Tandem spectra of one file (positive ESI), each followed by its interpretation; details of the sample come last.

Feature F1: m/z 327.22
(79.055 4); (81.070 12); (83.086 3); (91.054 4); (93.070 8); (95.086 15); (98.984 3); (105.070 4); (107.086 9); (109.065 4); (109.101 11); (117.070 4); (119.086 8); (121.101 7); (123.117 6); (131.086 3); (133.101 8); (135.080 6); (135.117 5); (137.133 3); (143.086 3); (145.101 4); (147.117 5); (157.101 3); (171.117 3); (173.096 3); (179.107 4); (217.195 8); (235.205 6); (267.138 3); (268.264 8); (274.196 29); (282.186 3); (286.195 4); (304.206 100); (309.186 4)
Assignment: Low-mass fragments fit 147.117 C11H15+, 135.117 C10H15+, 133.101 C10H13+, 123.117 C9H15+, 121.101 C9H13+, 119.086 C9H11+, 109.101 C8H13+, 107.086 C8H11+, 95.086 C7H11+, 93.070 C7H9+, 81.070 C6H9+. No formula scored well. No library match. RT = 9.8 min

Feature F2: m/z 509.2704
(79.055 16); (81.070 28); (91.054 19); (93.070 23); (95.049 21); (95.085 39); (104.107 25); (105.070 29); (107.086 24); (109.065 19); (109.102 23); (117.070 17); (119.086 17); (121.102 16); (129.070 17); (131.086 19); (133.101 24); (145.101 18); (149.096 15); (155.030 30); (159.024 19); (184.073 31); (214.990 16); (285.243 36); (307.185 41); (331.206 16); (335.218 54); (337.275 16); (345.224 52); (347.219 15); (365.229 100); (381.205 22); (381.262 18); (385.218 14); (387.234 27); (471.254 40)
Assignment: Low-mass fragments fit 145.101 C11H13+, 133.101 C10H13+, 131.086 C10H11+, 129.070 C10H9+, 121.102 C9H13+, 119.086 C9H11+, 117.070 C9H9+, 109.102 C8H13+, 107.086 C8H11+, 105.070 C8H9+, 104.107 C5H14NO+, 95.085 C7H11+, 95.049 C6H7O+, 93.070 C7H9+, 91.054 C7H7+, 81.070 C6H9+, 79.055 C6H7+. Commonly read as 104.107 (choline), 91.054 (benzyl or tropylium), though other structures fit. No formula scored well. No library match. RT = 10.1 min

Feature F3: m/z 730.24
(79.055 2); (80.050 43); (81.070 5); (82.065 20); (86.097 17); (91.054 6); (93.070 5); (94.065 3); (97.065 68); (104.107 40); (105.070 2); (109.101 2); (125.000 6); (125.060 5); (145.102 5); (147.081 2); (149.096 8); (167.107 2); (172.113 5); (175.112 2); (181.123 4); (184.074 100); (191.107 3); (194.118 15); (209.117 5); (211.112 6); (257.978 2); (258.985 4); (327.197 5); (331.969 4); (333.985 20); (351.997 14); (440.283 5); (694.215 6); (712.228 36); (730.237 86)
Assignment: Low-mass fragments fit 149.096 C10H13O+, 104.107 C5H14NO+, 97.065 C6H9O+, 91.054 C7H7+, 86.097 C5H12N+, 82.065 C5H8N+, 80.050 C5H6N+. Commonly read as 104.107 (choline), though other structures fit. No formula scored well. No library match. RT = 10.3 min

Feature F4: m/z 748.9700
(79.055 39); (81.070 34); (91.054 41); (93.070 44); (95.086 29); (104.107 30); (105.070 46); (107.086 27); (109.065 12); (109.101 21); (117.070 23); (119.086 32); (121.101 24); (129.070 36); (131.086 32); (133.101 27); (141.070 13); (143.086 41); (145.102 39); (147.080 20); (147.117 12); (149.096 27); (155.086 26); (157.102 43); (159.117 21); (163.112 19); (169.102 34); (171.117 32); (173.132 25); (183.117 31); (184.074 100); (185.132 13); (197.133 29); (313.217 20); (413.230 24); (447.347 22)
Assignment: Low-mass fragments fit 173.132 C13H17+, 171.117 C13H15+, 169.102 C13H13+, 163.112 C11H15O+, 159.117 C12H15+, 157.102 C12H13+, 155.086 C12H11+, 149.096 C10H13O+, 147.117 C11H15+, 145.102 C11H13+, 143.086 C11H11+, 141.070 C11H9+, 133.101 C10H13+, 131.086 C10H11+, 129.070 C10H9+, 121.101 C9H13+, 119.086 C9H11+, 117.070 C9H9+, 109.101 C8H13+, 109.065 C7H9O+, 107.086 C8H11+, 105.070 C8H9+, 104.107 C5H14NO+, 95.086 C7H11+, 93.070 C7H9+, 91.054 C7H7+, 81.070 C6H9+, 79.055 C6H7+. Commonly read as 104.107 (choline), 91.054 (benzyl or tropylium), though other structures fit. No formula scored well. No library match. RT = 10.3 min

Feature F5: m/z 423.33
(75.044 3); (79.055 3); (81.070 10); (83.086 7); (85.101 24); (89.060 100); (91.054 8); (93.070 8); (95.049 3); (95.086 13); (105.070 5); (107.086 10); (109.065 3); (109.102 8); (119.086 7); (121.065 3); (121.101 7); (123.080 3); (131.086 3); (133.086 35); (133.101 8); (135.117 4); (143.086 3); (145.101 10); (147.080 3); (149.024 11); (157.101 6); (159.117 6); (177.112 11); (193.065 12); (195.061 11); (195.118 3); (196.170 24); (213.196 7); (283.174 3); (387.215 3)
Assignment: Low-mass fragments fit 159.117 C12H15+, 157.101 C12H13+, 145.101 C11H13+, 133.101 C10H13+, 133.086 C6H13O3+, 121.101 C9H13+, 119.086 C9H11+, 109.102 C8H13+, 107.086 C8H11+, 105.070 C8H9+, 95.086 C7H11+, 93.070 C7H9+, 91.054 C7H7+, 89.060 C4H9O2+, 85.101 C6H13+, 83.086 C6H11+, 81.070 C6H9+. Commonly read as 133.086 (polyethylene glycol unit), 89.060 (polyethylene glycol unit), though other structures fit. No formula scored well. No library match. RT = 10.4 min

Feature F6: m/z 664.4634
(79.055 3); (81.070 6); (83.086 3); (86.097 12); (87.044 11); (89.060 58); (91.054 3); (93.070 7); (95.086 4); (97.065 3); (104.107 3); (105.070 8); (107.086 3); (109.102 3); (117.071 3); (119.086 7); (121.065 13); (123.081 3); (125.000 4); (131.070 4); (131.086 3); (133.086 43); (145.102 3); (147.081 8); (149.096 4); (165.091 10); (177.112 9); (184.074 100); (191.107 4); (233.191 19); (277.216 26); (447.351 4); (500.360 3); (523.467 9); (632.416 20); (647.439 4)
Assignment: Low-mass fragments fit 133.086 C6H13O3+, 121.065 C8H9O+, 119.086 C9H11+, 105.070 C8H9+, 93.070 C7H9+, 89.060 C4H9O2+, 87.044 C4H7O2+, 86.097 C5H12N+, 81.070 C6H9+. Commonly read as 133.086 (polyethylene glycol unit), 89.060 (polyethylene glycol unit), though other structures fit. No formula scored well. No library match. RT = 10.4 min

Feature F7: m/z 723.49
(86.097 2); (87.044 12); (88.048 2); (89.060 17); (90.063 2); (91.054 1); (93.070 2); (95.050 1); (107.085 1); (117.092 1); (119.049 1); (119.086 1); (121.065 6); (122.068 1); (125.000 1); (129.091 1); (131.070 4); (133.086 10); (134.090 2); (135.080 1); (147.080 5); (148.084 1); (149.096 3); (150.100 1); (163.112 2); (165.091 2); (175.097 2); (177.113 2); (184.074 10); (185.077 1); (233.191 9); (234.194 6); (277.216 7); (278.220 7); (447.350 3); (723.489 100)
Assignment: Low-mass fragments fit 163.112 C11H15O+, 149.096 C10H13O+, 133.086 C6H13O3+, 131.070 C6H11O3+, 129.091 C7H13O2+, 121.065 C8H9O+, 119.086 C9H11+, 93.070 C7H9+, 91.054 C7H7+, 89.060 C4H9O2+, 87.044 C4H7O2+, 86.097 C5H12N+. Commonly read as 133.086 (polyethylene glycol unit), 89.060 (polyethylene glycol unit), though other structures fit. No formula scored well. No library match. RT = 10.4 min

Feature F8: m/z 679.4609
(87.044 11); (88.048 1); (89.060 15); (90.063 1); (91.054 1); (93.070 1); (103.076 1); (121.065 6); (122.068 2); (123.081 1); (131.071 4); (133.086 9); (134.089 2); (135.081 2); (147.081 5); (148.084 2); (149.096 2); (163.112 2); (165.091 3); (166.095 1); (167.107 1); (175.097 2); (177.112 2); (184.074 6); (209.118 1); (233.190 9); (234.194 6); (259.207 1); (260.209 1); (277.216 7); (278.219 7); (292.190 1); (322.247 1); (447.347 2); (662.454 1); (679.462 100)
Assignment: Low-mass fragments fit 163.112 C11H15O+, 149.096 C10H13O+, 135.081 C9H11O+, 133.086 C6H13O3+, 131.071 C6H11O3+, 123.081 C8H11O+, 121.065 C8H9O+, 103.076 C5H11O2+, 93.070 C7H9+, 91.054 C7H7+, 89.060 C4H9O2+, 87.044 C4H7O2+. Commonly read as 133.086 (polyethylene glycol unit), 89.060 (polyethylene glycol unit), though other structures fit. No formula scored well. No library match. RT = 10.5 min

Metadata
Source given for the study: Pseudonitzschia
Instrument: Q-Exactive
Study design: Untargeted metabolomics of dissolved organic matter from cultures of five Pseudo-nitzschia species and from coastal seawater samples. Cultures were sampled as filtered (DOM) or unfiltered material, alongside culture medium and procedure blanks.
Setting: coastal seawater site
Material: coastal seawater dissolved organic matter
Extract: unfiltered
Title: Pseudonitzschia Metabolomes
